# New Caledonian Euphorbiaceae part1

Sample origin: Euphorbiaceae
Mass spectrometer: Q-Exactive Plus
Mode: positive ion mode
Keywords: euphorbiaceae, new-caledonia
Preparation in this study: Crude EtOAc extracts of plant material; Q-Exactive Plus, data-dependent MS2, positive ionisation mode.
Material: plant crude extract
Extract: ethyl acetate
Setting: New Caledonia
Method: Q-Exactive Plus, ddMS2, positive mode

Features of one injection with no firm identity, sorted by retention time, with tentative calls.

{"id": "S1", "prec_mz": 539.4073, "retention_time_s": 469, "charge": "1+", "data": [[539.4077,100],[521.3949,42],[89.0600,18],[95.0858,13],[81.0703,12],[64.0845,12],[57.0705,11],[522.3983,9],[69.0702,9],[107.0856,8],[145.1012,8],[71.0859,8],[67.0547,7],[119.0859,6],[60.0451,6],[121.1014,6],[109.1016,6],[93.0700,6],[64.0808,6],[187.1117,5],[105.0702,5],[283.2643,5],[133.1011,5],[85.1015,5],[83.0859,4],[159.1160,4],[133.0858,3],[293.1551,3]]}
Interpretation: Fragments with one fitting formula: 119.0859 C9H11+, 109.1016 C8H13+, 107.0856 C8H11+, 105.0702 C8H9+, 95.0858 C7H11+, 93.0700 C7H9+, 89.0600 C4H9O2+, 85.1015 C6H13+, 83.0859 C6H11+, 81.0703 C6H9+, 71.0859 C5H11+, 69.0702 C5H9+, 67.0547 C5H7+, 57.0705 C4H9+. Commonly read as 89.0600 (polyethylene glycol unit), though other structures fit.

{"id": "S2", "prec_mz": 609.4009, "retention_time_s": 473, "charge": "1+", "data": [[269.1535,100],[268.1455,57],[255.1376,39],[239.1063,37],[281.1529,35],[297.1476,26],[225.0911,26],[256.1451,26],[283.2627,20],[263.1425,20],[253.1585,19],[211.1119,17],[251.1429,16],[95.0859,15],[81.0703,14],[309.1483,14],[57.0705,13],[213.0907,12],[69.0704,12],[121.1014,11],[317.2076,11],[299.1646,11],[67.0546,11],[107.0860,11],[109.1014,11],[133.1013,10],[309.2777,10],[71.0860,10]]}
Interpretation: Fragments with one fitting formula: 109.1014 C8H13+, 107.0860 C8H11+, 95.0859 C7H11+, 81.0703 C6H9+, 71.0860 C5H11+, 69.0704 C5H9+, 67.0546 C5H7+, 57.0705 C4H9+.

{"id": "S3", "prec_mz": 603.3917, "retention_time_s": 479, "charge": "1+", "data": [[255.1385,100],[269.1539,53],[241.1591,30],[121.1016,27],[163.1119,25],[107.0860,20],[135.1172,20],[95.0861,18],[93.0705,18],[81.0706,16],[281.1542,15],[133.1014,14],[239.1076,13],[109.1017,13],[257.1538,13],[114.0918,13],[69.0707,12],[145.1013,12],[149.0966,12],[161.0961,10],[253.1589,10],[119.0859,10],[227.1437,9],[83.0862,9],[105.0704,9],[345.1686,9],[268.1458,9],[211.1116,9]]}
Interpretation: Fragments with one fitting formula: 163.1119 C11H15O+, 149.0966 C10H13O+, 119.0859 C9H11+, 114.0918 C6H12NO+, 109.1017 C8H13+, 107.0860 C8H11+, 105.0704 C8H9+, 95.0861 C7H11+, 93.0705 C7H9+.

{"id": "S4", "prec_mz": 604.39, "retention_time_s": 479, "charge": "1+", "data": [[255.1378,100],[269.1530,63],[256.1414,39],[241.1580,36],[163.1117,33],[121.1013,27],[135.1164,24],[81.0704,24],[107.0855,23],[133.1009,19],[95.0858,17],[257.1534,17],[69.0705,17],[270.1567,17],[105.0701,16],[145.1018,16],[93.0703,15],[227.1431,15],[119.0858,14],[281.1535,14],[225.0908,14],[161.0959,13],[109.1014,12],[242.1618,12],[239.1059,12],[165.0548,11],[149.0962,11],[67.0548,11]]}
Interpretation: Fragments with one fitting formula: 163.1117 C11H15O+, 161.0959 C11H13O+, 149.0962 C10H13O+, 119.0858 C9H11+, 109.1014 C8H13+, 107.0855 C8H11+, 105.0701 C8H9+, 95.0858 C7H11+, 93.0703 C7H9+, 81.0704 C6H9+, 69.0705 C5H9+, 67.0548 C5H7+.

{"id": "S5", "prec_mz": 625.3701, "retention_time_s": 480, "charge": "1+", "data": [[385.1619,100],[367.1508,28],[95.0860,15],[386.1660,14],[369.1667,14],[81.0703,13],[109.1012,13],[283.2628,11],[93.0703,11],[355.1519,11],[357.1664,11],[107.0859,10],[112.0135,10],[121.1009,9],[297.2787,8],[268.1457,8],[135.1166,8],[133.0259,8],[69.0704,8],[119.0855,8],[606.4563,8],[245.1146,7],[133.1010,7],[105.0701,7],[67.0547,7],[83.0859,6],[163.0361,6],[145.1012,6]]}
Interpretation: Fragments with one fitting formula: 119.0855 C9H11+, 109.1012 C8H13+, 107.0859 C8H11+, 105.0701 C8H9+, 95.0860 C7H11+, 93.0703 C7H9+, 83.0859 C6H11+, 81.0703 C6H9+, 69.0704 C5H9+, 67.0547 C5H7+.

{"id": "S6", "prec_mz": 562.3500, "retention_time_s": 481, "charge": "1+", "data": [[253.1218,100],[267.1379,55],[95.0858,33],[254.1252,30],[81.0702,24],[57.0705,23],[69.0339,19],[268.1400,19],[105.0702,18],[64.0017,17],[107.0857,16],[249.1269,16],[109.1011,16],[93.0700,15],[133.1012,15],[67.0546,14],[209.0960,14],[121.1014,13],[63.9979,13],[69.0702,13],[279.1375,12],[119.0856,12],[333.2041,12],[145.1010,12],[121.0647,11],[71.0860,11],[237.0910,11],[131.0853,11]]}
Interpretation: Fragments with one fitting formula: 131.0853 C10H11+, 121.0647 C8H9O+, 119.0856 C9H11+, 109.1011 C8H13+, 107.0857 C8H11+, 105.0702 C8H9+, 95.0858 C7H11+, 93.0700 C7H9+, 81.0702 C6H9+, 71.0860 C5H11+, 69.0702 C5H9+, 69.0339 C4H5O+, 67.0546 C5H7+, 57.0705 C4H9+.

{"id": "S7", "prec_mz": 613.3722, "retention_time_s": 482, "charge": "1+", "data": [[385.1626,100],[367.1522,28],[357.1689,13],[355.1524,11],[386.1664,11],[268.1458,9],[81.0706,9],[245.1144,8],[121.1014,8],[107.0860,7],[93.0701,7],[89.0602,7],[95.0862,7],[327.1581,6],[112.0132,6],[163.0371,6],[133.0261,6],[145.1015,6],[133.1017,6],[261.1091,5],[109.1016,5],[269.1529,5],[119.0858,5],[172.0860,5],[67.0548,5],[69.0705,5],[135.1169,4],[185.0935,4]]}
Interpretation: Fragments with one fitting formula: 109.1016 C8H13+, 107.0860 C8H11+, 95.0862 C7H11+, 93.0701 C7H9+, 89.0602 C4H9O2+.

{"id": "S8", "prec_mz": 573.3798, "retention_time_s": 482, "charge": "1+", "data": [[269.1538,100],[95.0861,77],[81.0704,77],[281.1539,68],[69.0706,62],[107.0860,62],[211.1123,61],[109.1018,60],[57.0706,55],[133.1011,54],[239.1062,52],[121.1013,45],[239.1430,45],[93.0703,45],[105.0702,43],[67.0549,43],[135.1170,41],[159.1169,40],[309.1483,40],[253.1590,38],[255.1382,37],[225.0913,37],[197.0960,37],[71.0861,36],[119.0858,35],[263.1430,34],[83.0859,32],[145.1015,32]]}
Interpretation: Fragments with one fitting formula: 159.1169 C12H15+, 119.0858 C9H11+, 109.1018 C8H13+, 107.0860 C8H11+, 105.0702 C8H9+, 95.0861 C7H11+, 93.0703 C7H9+, 83.0859 C6H11+, 81.0704 C6H9+, 71.0861 C5H11+.

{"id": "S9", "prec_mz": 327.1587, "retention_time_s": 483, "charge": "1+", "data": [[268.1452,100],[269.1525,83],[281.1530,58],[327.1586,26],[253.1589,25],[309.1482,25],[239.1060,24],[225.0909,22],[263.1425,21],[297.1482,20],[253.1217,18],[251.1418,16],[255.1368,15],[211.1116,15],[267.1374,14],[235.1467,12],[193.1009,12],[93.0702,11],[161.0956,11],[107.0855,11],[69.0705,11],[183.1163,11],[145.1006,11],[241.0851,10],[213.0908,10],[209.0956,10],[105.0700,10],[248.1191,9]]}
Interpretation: Fragments with one fitting formula: 107.0855 C8H11+, 105.0700 C8H9+, 93.0702 C7H9+, 69.0705 C5H9+.

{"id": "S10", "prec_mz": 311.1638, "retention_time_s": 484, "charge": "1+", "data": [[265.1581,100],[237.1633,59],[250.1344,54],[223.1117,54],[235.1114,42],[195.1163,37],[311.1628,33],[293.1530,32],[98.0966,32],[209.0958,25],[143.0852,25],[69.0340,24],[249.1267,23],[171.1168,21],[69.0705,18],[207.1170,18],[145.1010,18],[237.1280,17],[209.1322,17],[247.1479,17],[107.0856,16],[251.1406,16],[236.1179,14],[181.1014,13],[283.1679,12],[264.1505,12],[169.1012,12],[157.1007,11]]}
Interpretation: Fragments with one fitting formula: 171.1168 C13H15+, 169.1012 C13H13+, 143.0852 C11H11+, 107.0856 C8H11+, 98.0966 C6H12N+, 69.0705 C5H9+, 69.0340 C4H5O+.

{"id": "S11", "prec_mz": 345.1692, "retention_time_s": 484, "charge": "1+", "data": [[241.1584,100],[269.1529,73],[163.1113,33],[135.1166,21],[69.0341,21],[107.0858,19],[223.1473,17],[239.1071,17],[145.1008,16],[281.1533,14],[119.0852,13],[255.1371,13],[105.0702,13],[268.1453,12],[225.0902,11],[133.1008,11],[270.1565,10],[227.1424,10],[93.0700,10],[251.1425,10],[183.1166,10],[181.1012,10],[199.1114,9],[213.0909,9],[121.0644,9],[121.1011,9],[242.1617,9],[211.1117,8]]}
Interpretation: Fragments with one fitting formula: 119.0852 C9H11+, 107.0858 C8H11+, 105.0702 C8H9+, 93.0700 C7H9+, 69.0341 C4H5O+.

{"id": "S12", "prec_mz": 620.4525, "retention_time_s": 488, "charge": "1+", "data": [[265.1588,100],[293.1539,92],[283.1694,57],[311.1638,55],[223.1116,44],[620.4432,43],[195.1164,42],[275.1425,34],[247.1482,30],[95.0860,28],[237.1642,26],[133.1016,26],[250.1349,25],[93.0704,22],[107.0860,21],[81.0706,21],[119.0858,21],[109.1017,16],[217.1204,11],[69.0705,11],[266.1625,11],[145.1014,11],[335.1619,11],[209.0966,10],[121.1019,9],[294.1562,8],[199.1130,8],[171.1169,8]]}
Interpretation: Fragments with one fitting formula: 171.1169 C13H15+, 119.0858 C9H11+, 109.1017 C8H13+, 107.0860 C8H11+, 95.0860 C7H11+, 93.0704 C7H9+, 69.0705 C5H9+.

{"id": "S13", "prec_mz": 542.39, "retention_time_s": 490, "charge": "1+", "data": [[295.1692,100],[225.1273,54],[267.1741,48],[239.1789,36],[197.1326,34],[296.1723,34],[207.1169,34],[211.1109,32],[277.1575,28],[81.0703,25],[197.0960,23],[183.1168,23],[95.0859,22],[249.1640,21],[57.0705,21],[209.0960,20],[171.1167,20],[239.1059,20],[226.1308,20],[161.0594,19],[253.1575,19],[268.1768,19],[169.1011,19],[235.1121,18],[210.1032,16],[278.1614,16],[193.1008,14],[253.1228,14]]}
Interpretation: Fragments with one fitting formula: 171.1167 C13H15+, 169.1011 C13H13+, 95.0859 C7H11+, 81.0703 C6H9+.

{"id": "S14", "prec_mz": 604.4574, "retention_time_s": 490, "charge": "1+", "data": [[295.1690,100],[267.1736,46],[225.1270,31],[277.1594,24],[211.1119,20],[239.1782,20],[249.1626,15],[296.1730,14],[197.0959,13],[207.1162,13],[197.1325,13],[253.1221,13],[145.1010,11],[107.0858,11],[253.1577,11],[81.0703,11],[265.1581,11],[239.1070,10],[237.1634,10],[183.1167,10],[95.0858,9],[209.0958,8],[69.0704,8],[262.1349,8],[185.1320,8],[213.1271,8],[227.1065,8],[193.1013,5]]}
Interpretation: Fragments with one fitting formula: 107.0858 C8H11+, 95.0858 C7H11+, 81.0703 C6H9+, 69.0704 C5H9+.

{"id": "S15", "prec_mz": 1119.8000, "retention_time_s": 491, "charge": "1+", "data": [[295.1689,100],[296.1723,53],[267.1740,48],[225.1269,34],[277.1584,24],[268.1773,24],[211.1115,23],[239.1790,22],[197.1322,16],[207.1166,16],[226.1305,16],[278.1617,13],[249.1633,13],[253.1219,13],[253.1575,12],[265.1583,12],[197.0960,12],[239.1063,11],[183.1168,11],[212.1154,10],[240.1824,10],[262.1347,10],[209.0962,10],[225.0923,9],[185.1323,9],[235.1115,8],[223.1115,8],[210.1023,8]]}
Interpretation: Unknown.
